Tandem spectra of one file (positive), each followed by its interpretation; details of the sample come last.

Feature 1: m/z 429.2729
<p m="429.272" h="100"/>(C20H37N4O6+ (precursor)) <p m="116.071" h="31"/>(C5H10NO2+) <p m="217.117" h="23"/>(C9H17N2O4+) <p m="427.262" h="17"/> <p m="314.209" h="14"/>(C15H28N3O4+) <p m="195.152" h="12"/> <p m="167.157" h="9"/> <p m="86.095" h="9"/>(C5H12N+) <p m="286.213" h="8"/>(C14H28N3O3+) <p m="213.159" h="7"/>(C11H21N2O2+) <p m="218.123" h="6"/> <p m="215.138" h="6"/>(C10H19N2O3+) <p m="213.139" h="5"/>(C14H17N2+) <p m="214.163" h="5"/> <p m="129.105" h="4"/> <p m="412.243" h="4"/>(C20H34N3O6+ loss of NH3) <p m="211.109" h="4"/>(C10H15N2O3+) <p m="214.117" h="4"/>(C9H16N3O3+) <p m="183.114" h="4"/>(C9H15N2O2+) <p m="175.120" h="4"/>(C6H15N4O2+) <p m="296.197" h="4"/>(C15H26N3O3+) <p m="157.097" h="4"/>(C7H13N2O2+)
Interpretation: Likely formula C20H36N4O6 ([M+H]+, ion C20H37N4O6+). This scan alone may not settle the call. Eluted at 140 s.

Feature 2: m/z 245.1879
<p m="86.096" h="100"/>(C5H12N+) <p m="245.189" h="71"/>(C12H25N2O3+ (precursor)) <p m="237.144" h="17"/> <p m="87.101" h="13"/> <p m="129.104" h="12"/> <p m="149.141" h="10"/> <p m="198.112" h="9"/> <p m="201.070" h="8"/> <p m="237.108" h="8"/> <p m="219.038" h="8"/> <p m="226.162" h="7"/> <p m="134.060" h="7"/>(C8H8NO+) <p m="165.073" h="7"/> <p m="112.114" h="6"/>(C7H14N+) <p m="155.029" h="6"/> <p m="99.046" h="6"/> <p m="100.954" h="6"/> <p m="168.107" h="6"/> <p m="193.086" h="6"/> <p m="215.087" h="6"/> <p m="132.097" h="5"/> <p m="184.114" h="5"/>
Interpretation: Tentatively Leucylleucine, CC(C)CC(N)C(=O)NC(CC(C)C)C(=O)O or a related isomer (C12H24N2O3, [M+H]+). Class: Carboxylic acids and derivatives. Eluted at 141 s.
Structure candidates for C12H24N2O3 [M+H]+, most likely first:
Leucylleucine, CC(C)CC(N)C(=O)NC(CC(C)C)C(=O)O (0.10)
H-Leu-Ile-OH, CCC(C)C(NC(=O)C(N)CC(C)C)C(=O)O (0.06)
not listed (0.84)

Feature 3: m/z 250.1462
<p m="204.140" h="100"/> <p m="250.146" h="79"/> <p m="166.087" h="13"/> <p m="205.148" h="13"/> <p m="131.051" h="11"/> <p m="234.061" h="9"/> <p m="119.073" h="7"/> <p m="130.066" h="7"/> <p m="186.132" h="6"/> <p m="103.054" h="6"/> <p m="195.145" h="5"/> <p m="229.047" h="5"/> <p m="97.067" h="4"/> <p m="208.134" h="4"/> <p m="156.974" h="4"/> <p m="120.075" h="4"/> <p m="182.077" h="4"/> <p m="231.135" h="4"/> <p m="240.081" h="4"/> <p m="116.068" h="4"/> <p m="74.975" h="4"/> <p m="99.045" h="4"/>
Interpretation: Best ion formula, uncertain: C14H20NO3+. This scan alone may not settle the call. Eluted at 143 s.

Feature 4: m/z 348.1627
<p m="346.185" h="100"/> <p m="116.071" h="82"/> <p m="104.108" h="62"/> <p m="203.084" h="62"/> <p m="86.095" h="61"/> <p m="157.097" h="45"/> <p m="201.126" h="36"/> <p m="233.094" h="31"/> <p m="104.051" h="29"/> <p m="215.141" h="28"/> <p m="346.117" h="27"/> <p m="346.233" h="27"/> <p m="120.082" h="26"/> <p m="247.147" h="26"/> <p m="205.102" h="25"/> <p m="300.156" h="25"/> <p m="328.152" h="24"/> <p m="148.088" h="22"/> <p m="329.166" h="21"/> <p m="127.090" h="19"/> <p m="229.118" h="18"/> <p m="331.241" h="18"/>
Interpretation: Small ions: 116.071 C5H10NO2+, 104.108 C5H14NO+, 86.095 C5H12N+. No formula scored well. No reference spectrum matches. Eluted at 137 s.

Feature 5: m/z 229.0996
<p m="229.099" h="100"/>(C13H13N2O2+ (precursor)) <p m="183.092" h="59"/>(C12H11N2+ loss of CH2O2) <p m="184.096" h="7"/> <p m="86.094" h="5"/> <p m="116.072" h="3"/> <p m="182.088" h="3"/> <p m="212.080" h="3"/> <p m="167.051" h="2"/> <p m="219.121" h="2"/> <p m="214.110" h="2"/> <p m="115.056" h="2"/> <p m="206.149" h="2"/> <p m="208.082" h="2"/> <p m="166.066" h="2"/> <p m="210.927" h="2"/> <p m="122.108" h="2"/> <p m="206.196" h="2"/> <p m="85.085" h="2"/> <p m="146.065" h="2"/> <p m="181.087" h="2"/> <p m="214.034" h="2"/> <p m="174.137" h="2"/>
Interpretation: [M+H]+ of C13H12N2O2; best candidate, uncertain: CC1=NC(C(=O)O)Cc2c1[nH]c1ccccc21. This scan alone may not settle the call. Eluted at 143 s.
Structure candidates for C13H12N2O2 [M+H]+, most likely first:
CC1=NC(C(=O)O)Cc2c1[nH]c1ccccc21 (0.55)
not listed (0.45)

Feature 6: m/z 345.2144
<p m="116.072" h="100"/>(C5H10NO2+) <p m="214.115" h="62"/> <p m="186.125" h="44"/> <p m="86.095" h="39"/>(C5H12N+) <p m="104.107" h="35"/>(C5H14NO+) <p m="200.138" h="32"/>(C9H18N3O2+) <p m="229.121" h="32"/> <p m="158.083" h="31"/>(C7H12NO3+) <p m="169.100" h="29"/>(C13H13+) <p m="326.187" h="28"/> <p m="201.125" h="27"/>(C9H17N2O3+) <p m="215.140" h="26"/>(C10H19N2O3+) <p m="157.097" h="26"/>(C7H13N2O2+) <p m="211.110" h="24"/> <p m="203.087" h="21"/> <p m="213.128" h="21"/> <p m="327.205" h="19"/>(C15H27N4O4+ loss of H2O) <p m="329.189" h="19"/> <p m="112.074" h="19"/> <p m="154.052" h="19"/> <p m="141.101" h="18"/>(C7H13N2O+) <p m="155.117" h="18"/>(C8H15N2O+)
Interpretation: Likely formula C15H28N4O5 ([M+H]+, ion C15H29N4O5+). This scan alone may not settle the call. Eluted at 137 s.
Structure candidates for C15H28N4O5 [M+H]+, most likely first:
Asn-Val-Ile, CCC(C)C(NC(=O)C(NC(=O)C(N)CC(N)=O)C(C)C)C(=O)O (0.06)
Val-Asn-Leu, CC(C)CC(NC(=O)C(CC(N)=O)NC(=O)C(N)C(C)C)C(=O)O (0.04)
Asn-Val-Leu, CC(C)CC(NC(=O)C(NC(=O)C(N)CC(N)=O)C(C)C)C(=O)O (0.03)
not listed (0.87)

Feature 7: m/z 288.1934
<p m="129.104" h="100"/>(C6H13N2O+) <p m="157.098" h="84"/>(C7H13N2O2+) <p m="288.196" h="39"/> <p m="86.096" h="38"/>(C5H12N+) <p m="143.118" h="38"/>(C7H15N2O+) <p m="189.127" h="22"/> <p m="116.070" h="21"/>(C5H10NO2+) <p m="132.102" h="21"/>(C6H14NO2+) <p m="243.139" h="14"/> <p m="132.079" h="13"/>(C9H10N+) <p m="243.165" h="13"/> <p m="200.127" h="12"/>(C10H18NO3+ loss of C3H8N2O) <p m="130.112" h="11"/> <p m="271.134" h="11"/> <p m="262.171" h="11"/> <p m="154.111" h="10"/> <p m="257.818" h="10"/> <p m="194.034" h="10"/> <p m="131.079" h="9"/> <p m="158.114" h="9"/> <p m="214.014" h="9"/> <p m="239.188" h="9"/>
Interpretation: Likely formula C13H25N3O4 ([M+H]+, ion C13H26N3O4+). This scan alone may not settle the call. Eluted at 141 s.
Structure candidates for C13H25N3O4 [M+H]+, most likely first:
Gly-Ile-Val, CCC(C)C(NC(=O)CN)C(=O)NC(C(=O)O)C(C)C (0.12)
Val-Gly-Ile, CCC(C)C(NC(=O)CNC(=O)C(N)C(C)C)C(=O)O (0.07)
Gly-Val-Ile, CCC(C)C(NC(=O)C(NC(=O)CN)C(C)C)C(=O)O (0.04)
Ile-Gly-Val, CCC(C)C(N)C(=O)NCC(=O)NC(C(=O)O)C(C)C (0.03)
Val-Gly-Leu, CC(C)CC(NC(=O)CNC(=O)C(N)C(C)C)C(=O)O (0.03)
not listed (0.71)

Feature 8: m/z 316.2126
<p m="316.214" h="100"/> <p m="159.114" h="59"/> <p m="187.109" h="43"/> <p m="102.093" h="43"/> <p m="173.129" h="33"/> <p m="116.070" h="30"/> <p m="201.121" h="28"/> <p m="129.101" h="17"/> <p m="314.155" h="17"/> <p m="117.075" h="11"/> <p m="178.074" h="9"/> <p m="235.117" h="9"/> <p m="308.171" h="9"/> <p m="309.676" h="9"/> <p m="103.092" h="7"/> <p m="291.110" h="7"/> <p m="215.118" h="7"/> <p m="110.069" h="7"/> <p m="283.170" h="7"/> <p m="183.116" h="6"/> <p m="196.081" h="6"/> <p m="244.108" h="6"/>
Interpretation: Best ion formula, uncertain: C16H30NO5+. This scan alone may not settle the call. Eluted at 138 s.

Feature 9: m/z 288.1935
<p m="157.098" h="100"/>(C7H13N2O2+) <p m="129.102" h="71"/>(C6H13N2O+) <p m="143.120" h="44"/> <p m="158.100" h="35"/> <p m="116.069" h="33"/>(C5H10NO2+) <p m="86.094" h="28"/> <p m="288.192" h="23"/>(C13H26N3O4+ (precursor)) <p m="171.112" h="19"/>(C8H15N2O2+) <p m="225.170" h="18"/> <p m="243.143" h="14"/> <p m="114.055" h="13"/>(C5H8NO2+) <p m="118.087" h="13"/>(C5H12NO2+) <p m="130.100" h="13"/> <p m="130.083" h="12"/> <p m="271.188" h="12"/> <p m="143.100" h="11"/> <p m="200.099" h="11"/> <p m="132.104" h="11"/> <p m="143.080" h="11"/>(C6H11N2O2+) <p m="235.122" h="11"/> <p m="167.105" h="11"/>(C10H15O2+) <p m="175.106" h="11"/>
Interpretation: Likely formula C13H25N3O4 ([M+H]+, ion C13H26N3O4+). This scan alone may not settle the call. Eluted at 139 s.
Structure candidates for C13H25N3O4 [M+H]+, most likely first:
Gly-Ile-Val, CCC(C)C(NC(=O)CN)C(=O)NC(C(=O)O)C(C)C (0.12)
Val-Gly-Ile, CCC(C)C(NC(=O)CNC(=O)C(N)C(C)C)C(=O)O (0.07)
Gly-Val-Ile, CCC(C)C(NC(=O)C(NC(=O)CN)C(C)C)C(=O)O (0.04)
Ile-Gly-Val, CCC(C)C(N)C(=O)NCC(=O)NC(C(=O)O)C(C)C (0.03)
Val-Gly-Leu, CC(C)CC(NC(=O)CNC(=O)C(N)C(C)C)C(=O)O (0.03)
not listed (0.71)

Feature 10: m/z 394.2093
<p m="394.208" h="100"/>(C18H28N5O5+ (precursor)) <p m="392.185" h="36"/> <p m="110.072" h="32"/>(C5H8N3+) <p m="279.145" h="24"/>(C13H19N4O3+) <p m="116.070" h="21"/>(C5H10NO2+) <p m="136.077" h="20"/>(C8H10NO+) <p m="277.133" h="13"/> <p m="374.167" h="13"/> <p m="213.123" h="12"/>(C10H17N2O3+) <p m="245.117" h="12"/>(C15H17O3+) <p m="249.135" h="11"/>(C12H17N4O2+) <p m="280.166" h="11"/>(C14H22N3O3+) <p m="249.158" h="10"/> <p m="120.080" h="9"/>(C8H10N+) <p m="166.062" h="9"/>(C7H8N3O2+) <p m="239.101" h="8"/> <p m="279.102" h="8"/> <p m="375.175" h="8"/> <p m="234.135" h="8"/> <p m="229.099" h="7"/>(C13H13N2O2+) <p m="167.120" h="7"/> <p m="245.072" h="7"/>
Interpretation: Best ion formula, uncertain: C18H28N5O5+. This scan alone may not settle the call. Eluted at 140 s.

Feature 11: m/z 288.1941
<p m="129.103" h="100"/>(C6H13N2O+) <p m="157.097" h="54"/>(C7H13N2O2+) <p m="132.104" h="52"/> <p m="120.081" h="30"/>(C8H10N+) <p m="189.118" h="27"/> <p m="288.197" h="22"/> <p m="233.121" h="18"/> <p m="143.119" h="15"/>(C7H15N2O+) <p m="100.075" h="14"/>(C5H10NO+) <p m="171.114" h="14"/>(C8H15N2O2+) <p m="196.112" h="14"/> <p m="116.074" h="13"/> <p m="141.076" h="12"/> <p m="178.106" h="12"/>(C7H16NO4+) <p m="84.080" h="11"/>(C5H10N+) <p m="241.042" h="11"/> <p m="86.097" h="11"/>(C5H12N+) <p m="201.054" h="11"/> <p m="267.139" h="11"/> <p m="164.120" h="10"/> <p m="133.104" h="10"/> <p m="219.135" h="10"/>(C9H19N2O4+ loss of C4H7N)
Interpretation: Likely formula C13H25N3O4 ([M+H]+, ion C13H26N3O4+). This scan alone may not settle the call. Eluted at 142 s.
Structure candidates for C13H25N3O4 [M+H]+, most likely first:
Gly-Ile-Val, CCC(C)C(NC(=O)CN)C(=O)NC(C(=O)O)C(C)C (0.12)
Val-Gly-Ile, CCC(C)C(NC(=O)CNC(=O)C(N)C(C)C)C(=O)O (0.07)
Gly-Val-Ile, CCC(C)C(NC(=O)C(NC(=O)CN)C(C)C)C(=O)O (0.04)
Ile-Gly-Val, CCC(C)C(N)C(=O)NCC(=O)NC(C(=O)O)C(C)C (0.03)
Val-Gly-Leu, CC(C)CC(NC(=O)CNC(=O)C(N)C(C)C)C(=O)O (0.03)
not listed (0.71)

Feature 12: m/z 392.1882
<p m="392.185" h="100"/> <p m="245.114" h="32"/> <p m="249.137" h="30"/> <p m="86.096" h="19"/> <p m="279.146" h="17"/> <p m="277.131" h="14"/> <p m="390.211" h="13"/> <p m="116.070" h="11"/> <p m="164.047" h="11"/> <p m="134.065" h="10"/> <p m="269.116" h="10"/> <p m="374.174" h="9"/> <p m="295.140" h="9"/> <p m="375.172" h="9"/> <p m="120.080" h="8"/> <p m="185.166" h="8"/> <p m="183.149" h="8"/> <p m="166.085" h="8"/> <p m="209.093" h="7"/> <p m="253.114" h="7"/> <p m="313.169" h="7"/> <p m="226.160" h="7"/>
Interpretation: Small ions: 116.070 C5H10NO2+, 86.096 C5H12N+. No formula scored well. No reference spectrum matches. Eluted at 143 s.

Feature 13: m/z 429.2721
<p m="429.272" h="100"/>(C20H37N4O6+ (precursor)) <p m="116.070" h="29"/>(C5H10NO2+) <p m="314.209" h="25"/>(C15H28N3O4+) <p m="427.257" h="24"/> <p m="217.118" h="23"/>(C9H17N2O4+) <p m="213.125" h="10"/> <p m="86.097" h="9"/>(C5H12N+) <p m="187.146" h="9"/>(C9H19N2O2+) <p m="195.148" h="8"/>(C11H19N2O+) <p m="213.163" h="8"/>(C16H21+) <p m="215.140" h="7"/>(C10H19N2O3+) <p m="211.149" h="7"/>(C16H19+) <p m="186.126" h="7"/>(C13H16N+) <p m="314.167" h="6"/> <p m="167.154" h="6"/>(C10H19N2+) <p m="413.182" h="6"/> <p m="197.129" h="5"/>(C10H17N2O2+) <p m="286.214" h="5"/> <p m="147.078" h="5"/> <p m="171.109" h="5"/> <p m="427.163" h="5"/> <p m="237.106" h="5"/>(C8H17N2O6+)
Interpretation: Likely formula C20H36N4O6 ([M+H]+, ion C20H37N4O6+). This scan alone may not settle the call. Eluted at 142 s.

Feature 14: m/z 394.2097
<p m="394.206" h="100"/>(C18H28N5O5+ (precursor)) <p m="279.144" h="51"/>(C13H19N4O3+) <p m="110.072" h="48"/>(C5H8N3+) <p m="392.183" h="44"/> <p m="116.072" h="40"/>(C5H10NO2+) <p m="136.075" h="38"/>(C8H10NO+) <p m="86.095" h="18"/>(C5H12N+) <p m="213.127" h="18"/>(C15H17O+) <p m="374.175" h="18"/> <p m="156.082" h="18"/>(C11H10N+) <p m="215.142" h="18"/>(C15H19O+) <p m="245.119" h="17"/>(C15H17O3+) <p m="187.146" h="17"/>(C9H19N2O2+) <p m="261.137" h="16"/>(C13H17N4O2+) <p m="114.053" h="14"/> <p m="280.164" h="14"/> <p m="257.094" h="13"/> <p m="284.132" h="13"/> <p m="120.083" h="12"/> <p m="231.083" h="12"/> <p m="234.157" h="12"/>(C8H20N5O3+) <p m="277.120" h="12"/>(C14H17N2O4+)
Interpretation: Best ion formula, uncertain: C18H28N5O5+. This scan alone may not settle the call. Eluted at 139 s.

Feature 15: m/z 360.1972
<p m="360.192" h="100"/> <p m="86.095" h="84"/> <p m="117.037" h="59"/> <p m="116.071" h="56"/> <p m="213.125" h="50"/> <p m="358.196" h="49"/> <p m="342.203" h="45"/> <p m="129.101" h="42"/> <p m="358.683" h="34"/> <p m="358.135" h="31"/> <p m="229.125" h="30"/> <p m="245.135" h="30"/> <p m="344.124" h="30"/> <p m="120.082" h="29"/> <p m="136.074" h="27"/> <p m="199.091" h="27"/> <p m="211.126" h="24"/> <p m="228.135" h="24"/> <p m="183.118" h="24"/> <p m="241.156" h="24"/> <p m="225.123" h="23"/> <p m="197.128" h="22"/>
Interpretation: Small ions: 116.071 C5H10NO2+, 86.095 C5H12N+. No formula scored well. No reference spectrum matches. Eluted at 138 s.

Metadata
Organism: Mus musculus
Mass spectrometer: maXis
Preparation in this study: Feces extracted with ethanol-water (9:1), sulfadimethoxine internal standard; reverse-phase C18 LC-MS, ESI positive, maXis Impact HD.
Health: NASH, obese, no b or t cells
Extract: ethanol-water (9:1)
Treatment: high-fat diet
Antibiotics: none
Strain: C57Bl/6
Time: 11 months
Material: feces
Method: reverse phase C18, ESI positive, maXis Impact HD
Genotype: Rag1 knockout
Dataset: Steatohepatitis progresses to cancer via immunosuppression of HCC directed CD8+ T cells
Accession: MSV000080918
